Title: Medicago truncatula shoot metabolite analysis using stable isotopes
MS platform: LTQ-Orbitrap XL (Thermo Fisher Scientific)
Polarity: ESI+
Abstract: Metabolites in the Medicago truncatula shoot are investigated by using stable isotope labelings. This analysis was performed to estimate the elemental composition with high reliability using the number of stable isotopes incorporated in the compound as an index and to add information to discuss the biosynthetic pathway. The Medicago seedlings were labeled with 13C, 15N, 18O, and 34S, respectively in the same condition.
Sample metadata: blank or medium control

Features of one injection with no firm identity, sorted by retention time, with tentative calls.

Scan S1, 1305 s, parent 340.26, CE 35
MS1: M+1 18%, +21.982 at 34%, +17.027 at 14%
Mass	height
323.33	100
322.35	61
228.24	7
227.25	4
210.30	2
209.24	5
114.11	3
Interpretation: Best ion formula, uncertain: C18H34N3O3+. This spectrum alone may not be enough to confirm it.

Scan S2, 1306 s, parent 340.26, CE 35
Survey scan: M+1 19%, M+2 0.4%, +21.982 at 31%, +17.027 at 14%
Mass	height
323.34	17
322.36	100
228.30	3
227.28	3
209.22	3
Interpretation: Best ion formula, uncertain: C18H34N3O3+. This spectrum alone may not be enough to confirm it.

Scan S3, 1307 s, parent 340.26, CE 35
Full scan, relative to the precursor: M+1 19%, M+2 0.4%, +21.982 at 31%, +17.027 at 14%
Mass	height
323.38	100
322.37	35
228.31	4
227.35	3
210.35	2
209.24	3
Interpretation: Best ion formula, uncertain: C18H34N3O3+. This spectrum alone may not be enough to confirm it.

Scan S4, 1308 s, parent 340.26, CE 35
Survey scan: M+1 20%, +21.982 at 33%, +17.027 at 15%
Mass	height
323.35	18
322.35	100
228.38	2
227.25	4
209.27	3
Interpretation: Best ion formula, uncertain: C18H34N3O3+. This spectrum alone may not be enough to confirm it.

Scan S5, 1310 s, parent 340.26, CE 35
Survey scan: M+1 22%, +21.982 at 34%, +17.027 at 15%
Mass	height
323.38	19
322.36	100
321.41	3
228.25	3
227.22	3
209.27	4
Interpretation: Best ion formula, uncertain: C18H34N3O3+. This spectrum alone may not be enough to confirm it.

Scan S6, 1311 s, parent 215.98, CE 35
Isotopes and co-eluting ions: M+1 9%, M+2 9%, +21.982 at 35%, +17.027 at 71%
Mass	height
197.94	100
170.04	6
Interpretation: Best ion formula, uncertain: C7H6NO3S2+. This spectrum alone may not be enough to confirm it.

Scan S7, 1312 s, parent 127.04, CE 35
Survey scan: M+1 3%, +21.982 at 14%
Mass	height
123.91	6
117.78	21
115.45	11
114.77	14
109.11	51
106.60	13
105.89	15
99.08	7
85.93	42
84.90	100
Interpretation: Best ion formula, uncertain: C6H7O3+. This spectrum alone may not be enough to confirm it.

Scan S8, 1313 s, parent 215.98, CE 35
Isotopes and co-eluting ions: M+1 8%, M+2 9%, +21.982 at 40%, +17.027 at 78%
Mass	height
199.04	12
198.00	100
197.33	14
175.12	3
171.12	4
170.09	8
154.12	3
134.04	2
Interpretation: Best ion formula, uncertain: C7H6NO3S2+. This spectrum alone may not be enough to confirm it.

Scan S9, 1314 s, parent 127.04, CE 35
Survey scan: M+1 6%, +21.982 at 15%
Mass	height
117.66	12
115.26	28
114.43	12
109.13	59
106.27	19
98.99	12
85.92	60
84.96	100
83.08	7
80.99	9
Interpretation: Best ion formula, uncertain: C6H7O3+. This spectrum alone may not be enough to confirm it.

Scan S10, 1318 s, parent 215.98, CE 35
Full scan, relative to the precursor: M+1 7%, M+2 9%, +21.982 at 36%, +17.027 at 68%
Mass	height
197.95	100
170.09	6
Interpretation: Best ion formula, uncertain: C7H6NO3S2+. This spectrum alone may not be enough to confirm it.

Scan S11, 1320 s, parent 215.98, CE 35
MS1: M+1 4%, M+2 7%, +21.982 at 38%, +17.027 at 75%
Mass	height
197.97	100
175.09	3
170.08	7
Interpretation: Best ion formula, uncertain: C7H6NO3S2+. This spectrum alone may not be enough to confirm it.

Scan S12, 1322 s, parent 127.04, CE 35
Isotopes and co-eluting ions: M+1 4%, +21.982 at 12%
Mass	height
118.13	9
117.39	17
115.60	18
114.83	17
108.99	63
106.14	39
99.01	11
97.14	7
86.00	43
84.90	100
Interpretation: Best ion formula, uncertain: C6H7O3+. This spectrum alone may not be enough to confirm it.

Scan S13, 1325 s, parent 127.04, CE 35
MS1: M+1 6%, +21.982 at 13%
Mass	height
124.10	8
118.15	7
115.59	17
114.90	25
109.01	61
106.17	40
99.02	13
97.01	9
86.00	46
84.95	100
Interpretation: Best ion formula, uncertain: C6H7O3+. This spectrum alone may not be enough to confirm it.

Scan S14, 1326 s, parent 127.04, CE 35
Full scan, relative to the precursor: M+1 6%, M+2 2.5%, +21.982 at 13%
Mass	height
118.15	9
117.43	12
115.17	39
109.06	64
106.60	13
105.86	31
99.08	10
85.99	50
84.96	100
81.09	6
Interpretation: Best ion formula, uncertain: C6H7O3+. This spectrum alone may not be enough to confirm it.

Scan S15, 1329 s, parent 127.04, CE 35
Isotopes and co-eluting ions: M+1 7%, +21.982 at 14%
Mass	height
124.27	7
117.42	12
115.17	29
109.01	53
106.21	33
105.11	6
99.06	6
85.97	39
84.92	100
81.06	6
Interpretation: Best ion formula, uncertain: C6H7O3+. This spectrum alone may not be enough to confirm it.

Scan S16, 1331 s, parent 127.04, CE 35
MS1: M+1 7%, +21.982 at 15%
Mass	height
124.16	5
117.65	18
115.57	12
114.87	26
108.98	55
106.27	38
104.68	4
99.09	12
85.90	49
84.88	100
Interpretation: Best ion formula, uncertain: C6H7O3+. This spectrum alone may not be enough to confirm it.

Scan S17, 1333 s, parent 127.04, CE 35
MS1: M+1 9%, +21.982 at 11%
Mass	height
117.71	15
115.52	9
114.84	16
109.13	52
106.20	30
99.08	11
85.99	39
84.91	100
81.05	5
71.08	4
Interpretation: Best ion formula, uncertain: C6H7O3+. This spectrum alone may not be enough to confirm it.

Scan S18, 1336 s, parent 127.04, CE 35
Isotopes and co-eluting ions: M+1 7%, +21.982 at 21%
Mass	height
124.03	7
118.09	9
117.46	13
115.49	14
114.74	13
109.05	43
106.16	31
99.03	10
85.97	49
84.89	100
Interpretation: Best ion formula, uncertain: C6H7O3+. This spectrum alone may not be enough to confirm it.

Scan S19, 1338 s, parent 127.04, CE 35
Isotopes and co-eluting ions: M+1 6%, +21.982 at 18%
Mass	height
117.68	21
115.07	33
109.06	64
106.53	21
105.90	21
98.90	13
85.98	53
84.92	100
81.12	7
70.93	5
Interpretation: Best ion formula, uncertain: C6H7O3+. This spectrum alone may not be enough to confirm it.

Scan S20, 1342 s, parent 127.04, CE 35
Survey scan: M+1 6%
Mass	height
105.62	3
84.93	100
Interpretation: Best ion formula, uncertain: C6H7O3+. This spectrum alone may not be enough to confirm it.

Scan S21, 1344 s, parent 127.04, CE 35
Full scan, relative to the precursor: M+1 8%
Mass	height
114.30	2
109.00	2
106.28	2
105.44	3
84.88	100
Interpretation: Best ion formula, uncertain: C6H7O3+. This spectrum alone may not be enough to confirm it.

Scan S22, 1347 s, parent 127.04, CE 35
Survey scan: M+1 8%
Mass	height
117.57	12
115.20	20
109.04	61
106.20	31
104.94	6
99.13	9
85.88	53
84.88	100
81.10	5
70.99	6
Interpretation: Best ion formula, uncertain: C6H7O3+. This spectrum alone may not be enough to confirm it.

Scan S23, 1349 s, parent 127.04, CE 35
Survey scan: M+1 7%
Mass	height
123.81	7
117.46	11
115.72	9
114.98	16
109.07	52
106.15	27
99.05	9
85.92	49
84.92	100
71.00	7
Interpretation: Best ion formula, uncertain: C6H7O3+. This spectrum alone may not be enough to confirm it.

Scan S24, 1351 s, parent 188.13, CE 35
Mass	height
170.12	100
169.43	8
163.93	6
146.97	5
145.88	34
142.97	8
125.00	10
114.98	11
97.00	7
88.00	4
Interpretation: Best ion formula, uncertain: C9H18NO3+. This spectrum alone may not be enough to confirm it. The spectrum may be mixed.

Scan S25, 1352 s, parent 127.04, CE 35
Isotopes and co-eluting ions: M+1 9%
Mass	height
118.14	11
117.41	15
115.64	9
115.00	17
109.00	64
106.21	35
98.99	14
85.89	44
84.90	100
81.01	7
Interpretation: Best ion formula, uncertain: C6H7O3+. This spectrum alone may not be enough to confirm it.

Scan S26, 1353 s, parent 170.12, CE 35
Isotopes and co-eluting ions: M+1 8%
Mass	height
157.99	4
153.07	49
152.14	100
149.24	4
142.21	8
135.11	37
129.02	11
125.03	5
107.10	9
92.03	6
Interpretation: Best ion formula, uncertain: C9H16NO2+. This spectrum alone may not be enough to confirm it.

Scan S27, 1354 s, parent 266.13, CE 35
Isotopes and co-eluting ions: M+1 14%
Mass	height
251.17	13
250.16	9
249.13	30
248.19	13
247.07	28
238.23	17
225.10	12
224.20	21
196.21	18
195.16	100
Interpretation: Best ion formula, uncertain: C16H16N3O+. This spectrum alone may not be enough to confirm it.

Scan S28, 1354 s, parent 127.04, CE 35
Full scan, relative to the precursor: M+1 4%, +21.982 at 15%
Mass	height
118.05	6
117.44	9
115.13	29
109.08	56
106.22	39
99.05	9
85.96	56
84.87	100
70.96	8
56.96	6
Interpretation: Best ion formula, uncertain: C6H7O3+. This spectrum alone may not be enough to confirm it.

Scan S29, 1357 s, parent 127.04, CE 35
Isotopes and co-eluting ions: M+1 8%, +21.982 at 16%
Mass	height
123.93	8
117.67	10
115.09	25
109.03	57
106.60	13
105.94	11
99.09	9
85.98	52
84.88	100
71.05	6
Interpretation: Best ion formula, uncertain: C6H7O3+. This spectrum alone may not be enough to confirm it.

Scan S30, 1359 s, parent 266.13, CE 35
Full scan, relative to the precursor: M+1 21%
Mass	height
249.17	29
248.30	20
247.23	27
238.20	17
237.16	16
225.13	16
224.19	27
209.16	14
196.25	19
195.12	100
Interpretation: Best ion formula, uncertain: C16H16N3O+. This spectrum alone may not be enough to confirm it.
